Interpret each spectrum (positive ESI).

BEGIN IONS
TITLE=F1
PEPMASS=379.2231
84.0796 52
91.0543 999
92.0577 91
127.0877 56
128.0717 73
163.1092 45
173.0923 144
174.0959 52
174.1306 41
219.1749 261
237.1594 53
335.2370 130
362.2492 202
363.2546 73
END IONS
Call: C20H31N2O5+; most likely C20H30N2O5 as [M+H]+. No structure assigned. Estimated probability 0.85. RT 344 s.
Assigned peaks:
91.0543: C7H7+
173.0923: C7H13N2O3+
219.1749: C15H23O+
237.1594: C13H21N2O2+

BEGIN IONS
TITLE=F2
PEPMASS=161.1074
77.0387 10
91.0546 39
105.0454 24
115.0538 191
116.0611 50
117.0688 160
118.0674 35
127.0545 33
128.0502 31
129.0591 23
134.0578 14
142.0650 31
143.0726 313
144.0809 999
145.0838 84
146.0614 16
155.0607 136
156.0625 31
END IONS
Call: [M+H]+ of C10H12N2, probably Tryptamine, NCCc1c[nH]c2ccccc12. Class: Indoles and derivatives. Estimated probability 0.83. RT 353 s.
Assigned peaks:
115.0538: C9H7+
143.0726: C10H9N+•
144.0809: C10H10N+
Possible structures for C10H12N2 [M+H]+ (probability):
Tryptamine, NCCc1c[nH]c2ccccc12: 0.83
none of these: 0.17

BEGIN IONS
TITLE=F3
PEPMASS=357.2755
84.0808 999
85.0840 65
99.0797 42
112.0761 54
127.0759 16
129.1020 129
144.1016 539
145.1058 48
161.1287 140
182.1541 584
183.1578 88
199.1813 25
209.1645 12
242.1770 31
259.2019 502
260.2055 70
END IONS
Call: [M+H]+ of C19H36N2O4, probably methyl 2,6-bis(hexanoylamino)hexanoate, CCCCCC(=O)NCCCCC(NC(=O)CCCCC)C(=O)OC. Class: Carboxylic acids and derivatives. Estimated probability 0.75. RT 355 s.
Assigned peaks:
84.0808: C5H10N+
99.0797: C6H11O+ (piece *C(=O)CCCCC)
112.0761: C6H10NO+
129.1020: C6H13N2O+
144.1016: C7H14NO2+
161.1287: C7H17N2O2+
182.1541: C11H20NO+
259.2019: C13H27N2O3+
Possible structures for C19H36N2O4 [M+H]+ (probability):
methyl 2,6-bis(hexanoylamino)hexanoate, CCCCCC(=O)NCCCCC(NC(=O)CCCCC)C(=O)OC: 0.75
none of these: 0.25

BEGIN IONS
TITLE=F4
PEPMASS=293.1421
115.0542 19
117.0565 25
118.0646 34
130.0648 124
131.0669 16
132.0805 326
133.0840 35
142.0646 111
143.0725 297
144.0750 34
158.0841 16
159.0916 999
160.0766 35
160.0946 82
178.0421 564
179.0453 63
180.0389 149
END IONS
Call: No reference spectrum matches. Ranked ion formulas (unconfirmed): C16H22ClN2O+, score 0.82. If right, neutral C16H21ClN2O, [M+H]+. Assuming C16H22ClN2O+: fragments: 178.0421 C10H9ClN+, 159.0916 C10H11N2+, 142.0646 C10H8N+, 132.0805 C9H10N+, 130.0648 C9H8N+. RT 374 s.

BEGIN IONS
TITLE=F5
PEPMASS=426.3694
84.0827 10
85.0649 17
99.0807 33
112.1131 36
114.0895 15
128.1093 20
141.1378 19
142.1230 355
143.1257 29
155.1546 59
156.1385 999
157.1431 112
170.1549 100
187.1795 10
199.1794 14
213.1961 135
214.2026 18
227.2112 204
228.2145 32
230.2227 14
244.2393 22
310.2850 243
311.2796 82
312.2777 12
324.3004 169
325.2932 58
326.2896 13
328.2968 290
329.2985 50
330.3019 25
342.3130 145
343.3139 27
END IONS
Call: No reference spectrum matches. Ranked ion formulas (unconfirmed): C24H48N3O3+, score 0.43. By mass alone: 156.1385 C9H18NO+, 155.1546 C9H19N2+, 142.1230 C8H16NO+. RT 375 s.

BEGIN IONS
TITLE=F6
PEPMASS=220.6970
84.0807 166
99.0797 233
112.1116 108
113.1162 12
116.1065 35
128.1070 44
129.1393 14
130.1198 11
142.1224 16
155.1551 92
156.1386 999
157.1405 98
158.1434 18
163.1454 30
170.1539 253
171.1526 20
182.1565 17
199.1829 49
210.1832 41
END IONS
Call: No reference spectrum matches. No formula scored well. RT 392 s.

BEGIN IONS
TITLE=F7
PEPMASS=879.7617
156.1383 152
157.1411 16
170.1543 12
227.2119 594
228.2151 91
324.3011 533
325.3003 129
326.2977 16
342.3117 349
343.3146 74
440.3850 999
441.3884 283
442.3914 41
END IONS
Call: Best ion formula, uncertain: C50H99N6O6+. This ion alone may not settle the call. Estimated probability 0.56. RT 393 s.
Assigned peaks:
156.1383: C9H18NO+
227.2119: C13H27N2O+
324.3011: C19H38N3O+
342.3117: C19H40N3O2+
440.3850: C25H50N3O3+

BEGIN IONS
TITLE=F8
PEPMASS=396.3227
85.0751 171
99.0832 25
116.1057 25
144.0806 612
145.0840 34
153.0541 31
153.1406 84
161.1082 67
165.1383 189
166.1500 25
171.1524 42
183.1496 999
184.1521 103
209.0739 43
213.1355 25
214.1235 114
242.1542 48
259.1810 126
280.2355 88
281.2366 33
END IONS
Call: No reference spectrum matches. Ranked ion formulas (unconfirmed): C22H42N3O3+, score 0.31. By mass alone: 165.1383 C10H17N2+, 144.0806 C10H10N+. RT 402 s.

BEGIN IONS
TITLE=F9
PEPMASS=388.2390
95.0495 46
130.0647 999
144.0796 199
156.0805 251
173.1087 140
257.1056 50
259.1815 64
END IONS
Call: C25H30N3O+; most likely C25H29N3O as [M+H]+. No structure assigned. Estimated probability 0.85. RT 411 s.
Assigned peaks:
95.0495: C6H7O+
130.0647: C9H8N+
156.0805: C11H10N+
259.1815: C16H23N2O+

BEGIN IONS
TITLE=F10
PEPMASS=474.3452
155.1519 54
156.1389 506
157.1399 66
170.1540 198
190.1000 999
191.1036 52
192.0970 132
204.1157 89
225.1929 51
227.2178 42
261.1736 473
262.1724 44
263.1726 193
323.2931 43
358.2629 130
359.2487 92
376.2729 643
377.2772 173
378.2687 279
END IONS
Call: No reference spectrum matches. No formula scored well. By mass alone: 170.1540 C10H20NO+, 156.1389 C9H18NO+. RT 417 s.

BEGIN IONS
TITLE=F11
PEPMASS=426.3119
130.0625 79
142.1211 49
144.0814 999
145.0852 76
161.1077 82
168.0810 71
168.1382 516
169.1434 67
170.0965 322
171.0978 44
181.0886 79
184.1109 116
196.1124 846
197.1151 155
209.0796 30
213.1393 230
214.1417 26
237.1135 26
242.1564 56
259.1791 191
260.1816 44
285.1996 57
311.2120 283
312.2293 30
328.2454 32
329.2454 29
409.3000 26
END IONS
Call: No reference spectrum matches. Ranked ion formulas (unconfirmed): C26H40N3O2+, score 0.50. If right, neutral C26H39N3O2, [M+H]+. Assuming C26H40N3O2+: assigned ions: 311.2120 C20H27N2O+, 213.1393 C14H17N2+, 196.1124 C14H14N+, 170.0965 C12H12N+, 168.1382 C10H18NO+, 168.0810 C12H10N+, 161.1077 C10H13N2+, 144.0814 C10H10N+. RT 425 s.

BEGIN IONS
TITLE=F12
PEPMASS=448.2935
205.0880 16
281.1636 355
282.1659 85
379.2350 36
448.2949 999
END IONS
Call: Ion formula C26H39N3NaO2+; adduct and structure open. This scan alone may not settle the call. Estimated probability 0.96. RT 425 s.
Assigned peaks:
281.1636: C18H21N2O+
379.2350: C22H32N2NaO2+
448.2949: C26H39N3NaO2+ precursor

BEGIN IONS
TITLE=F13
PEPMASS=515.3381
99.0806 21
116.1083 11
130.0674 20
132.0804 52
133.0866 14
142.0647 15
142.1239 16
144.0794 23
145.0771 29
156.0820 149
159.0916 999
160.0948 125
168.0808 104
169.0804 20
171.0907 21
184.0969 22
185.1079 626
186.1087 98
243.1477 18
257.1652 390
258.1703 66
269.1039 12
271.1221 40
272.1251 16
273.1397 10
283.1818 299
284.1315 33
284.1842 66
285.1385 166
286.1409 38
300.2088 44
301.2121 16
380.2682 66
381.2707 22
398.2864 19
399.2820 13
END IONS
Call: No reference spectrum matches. No formula scored well. By mass alone: 159.0916 C10H11N2+, 132.0804 C9H10N+. RT 428 s.

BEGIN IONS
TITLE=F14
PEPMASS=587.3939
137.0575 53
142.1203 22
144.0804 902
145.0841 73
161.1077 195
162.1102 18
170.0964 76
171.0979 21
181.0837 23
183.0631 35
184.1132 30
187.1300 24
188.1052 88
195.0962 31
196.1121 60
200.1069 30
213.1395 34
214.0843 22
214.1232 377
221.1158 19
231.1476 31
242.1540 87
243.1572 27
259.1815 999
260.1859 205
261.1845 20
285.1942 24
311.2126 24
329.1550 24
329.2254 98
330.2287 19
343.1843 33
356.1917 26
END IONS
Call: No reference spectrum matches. No formula scored well. By mass alone: 170.0964 C12H12N+, 161.1077 C10H13N2+, 144.0804 C10H10N+. RT 430 s.

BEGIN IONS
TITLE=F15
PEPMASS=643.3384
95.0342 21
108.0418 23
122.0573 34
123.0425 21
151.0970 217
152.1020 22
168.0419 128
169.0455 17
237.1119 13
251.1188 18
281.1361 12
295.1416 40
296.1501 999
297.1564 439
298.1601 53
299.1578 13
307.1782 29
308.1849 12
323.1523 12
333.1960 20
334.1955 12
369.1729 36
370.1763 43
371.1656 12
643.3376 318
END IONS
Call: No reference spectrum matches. Ranked ion formulas (unconfirmed): C38H47N2O7+, score 0.08. RT 430 s.

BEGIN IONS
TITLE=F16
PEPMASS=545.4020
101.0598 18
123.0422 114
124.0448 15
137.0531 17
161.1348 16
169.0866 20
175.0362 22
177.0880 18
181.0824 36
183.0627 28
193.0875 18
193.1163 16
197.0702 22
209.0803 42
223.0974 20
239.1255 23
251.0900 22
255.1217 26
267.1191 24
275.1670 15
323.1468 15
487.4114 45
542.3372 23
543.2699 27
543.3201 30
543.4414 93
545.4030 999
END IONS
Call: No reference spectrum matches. No formula scored well. By mass alone: 169.0866 C9H13O3+, 101.0598 C5H9O2+. RT 593 s.

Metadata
Mass spectrometer: maXis
Material: synthetic N-acyl amide mixture from C6:0 fatty acid
Method: LC-MS/MS positive mode, maXis Q-ToF
Run type: standard
Project: Synthetic mixtures of acyl amides
